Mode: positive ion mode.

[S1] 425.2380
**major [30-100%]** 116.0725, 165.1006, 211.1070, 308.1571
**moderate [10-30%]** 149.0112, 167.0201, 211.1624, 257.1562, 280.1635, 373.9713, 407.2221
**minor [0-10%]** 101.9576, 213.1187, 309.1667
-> Best ion formula, uncertain: C20H33N4O6+. A better scan would help confirm this. Observed at 2.5 min.

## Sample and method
Sample origin: Mus musculus
MS platform: impact
Material: caecum tissue
Method: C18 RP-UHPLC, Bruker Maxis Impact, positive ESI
Extract: methanol-water (1:1)
Health: healthy
Project: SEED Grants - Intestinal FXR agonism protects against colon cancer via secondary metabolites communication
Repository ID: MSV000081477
